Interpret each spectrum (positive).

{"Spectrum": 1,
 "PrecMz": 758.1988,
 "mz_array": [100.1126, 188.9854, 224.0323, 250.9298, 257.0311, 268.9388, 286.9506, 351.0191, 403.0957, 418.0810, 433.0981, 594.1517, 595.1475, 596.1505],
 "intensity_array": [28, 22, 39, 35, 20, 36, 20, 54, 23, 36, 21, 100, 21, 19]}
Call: By mass alone: 100.1126 C6H14N+. Retention 54 s.

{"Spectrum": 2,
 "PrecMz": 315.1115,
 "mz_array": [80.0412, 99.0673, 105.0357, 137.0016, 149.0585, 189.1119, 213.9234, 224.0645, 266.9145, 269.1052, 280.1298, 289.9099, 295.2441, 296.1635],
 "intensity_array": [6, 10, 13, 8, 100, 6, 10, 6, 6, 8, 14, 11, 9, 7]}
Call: Candidate ion formulas, none certain: C12H19N4O4S+ (52% of fragment height). Retention 213 s.

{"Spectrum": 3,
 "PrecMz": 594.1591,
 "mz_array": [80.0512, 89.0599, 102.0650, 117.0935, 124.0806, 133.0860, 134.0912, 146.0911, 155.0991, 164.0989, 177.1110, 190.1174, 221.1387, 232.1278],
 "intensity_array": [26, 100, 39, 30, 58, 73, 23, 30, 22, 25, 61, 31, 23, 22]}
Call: By mass alone: 146.0911 C5H12N3O2+, 102.0650 C3H8N3O+, 89.0599 C4H9O2+. Possible markers: 89.0599 (polyethylene glycol unit). Retention 250 s.

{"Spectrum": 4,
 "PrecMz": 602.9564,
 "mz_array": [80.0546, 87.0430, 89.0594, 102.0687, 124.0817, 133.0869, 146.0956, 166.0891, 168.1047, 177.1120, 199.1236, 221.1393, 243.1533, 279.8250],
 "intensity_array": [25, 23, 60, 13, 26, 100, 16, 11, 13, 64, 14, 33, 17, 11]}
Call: By mass alone: 89.0594 C4H9O2+, 87.0430 C4H7O2+. Possible markers: 89.0594 (polyethylene glycol unit). Retention 252 s.

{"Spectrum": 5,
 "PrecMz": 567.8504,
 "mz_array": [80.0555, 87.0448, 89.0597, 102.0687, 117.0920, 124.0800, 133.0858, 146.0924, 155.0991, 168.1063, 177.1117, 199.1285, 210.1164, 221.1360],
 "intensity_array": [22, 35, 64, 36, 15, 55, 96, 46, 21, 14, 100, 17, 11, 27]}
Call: By mass alone: 117.0920 C6H13O2+, 89.0597 C4H9O2+, 87.0448 C4H7O2+. Possible markers: 89.0597 (polyethylene glycol unit). Retention 257 s.

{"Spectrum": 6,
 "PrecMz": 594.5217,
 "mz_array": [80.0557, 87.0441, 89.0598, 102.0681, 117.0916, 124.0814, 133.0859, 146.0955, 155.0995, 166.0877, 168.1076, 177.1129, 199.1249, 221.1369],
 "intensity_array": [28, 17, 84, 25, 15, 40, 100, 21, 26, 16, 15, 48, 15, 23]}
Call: By mass alone: 117.0916 C6H13O2+, 89.0598 C4H9O2+, 87.0441 C4H7O2+. Possible markers: 89.0598 (polyethylene glycol unit). Retention 258 s.

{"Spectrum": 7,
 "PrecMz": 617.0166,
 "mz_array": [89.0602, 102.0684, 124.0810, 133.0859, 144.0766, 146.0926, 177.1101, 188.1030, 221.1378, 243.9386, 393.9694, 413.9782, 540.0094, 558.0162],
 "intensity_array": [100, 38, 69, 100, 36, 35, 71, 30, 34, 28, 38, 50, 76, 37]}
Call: By mass alone: 89.0602 C4H9O2+. Possible markers: 89.0602 (polyethylene glycol unit). Retention 258 s.

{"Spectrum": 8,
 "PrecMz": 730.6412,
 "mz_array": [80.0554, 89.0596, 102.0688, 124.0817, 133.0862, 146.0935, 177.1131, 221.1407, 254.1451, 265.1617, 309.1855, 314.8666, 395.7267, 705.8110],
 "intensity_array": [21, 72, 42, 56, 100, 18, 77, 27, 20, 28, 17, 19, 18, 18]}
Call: By mass alone: 89.0596 C4H9O2+. Possible markers: 89.0596 (polyethylene glycol unit). Retention 259 s.

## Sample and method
Organism or sample type: Homo sapiens
MS platform: impact
Run details: method: C18 reverse phase, ESI positive, Maxis Impact HD; clinical group: healthy; time: day 18; extract: ethanol-water (9:1); material: feces
Title: Malawi Legume Study
Repository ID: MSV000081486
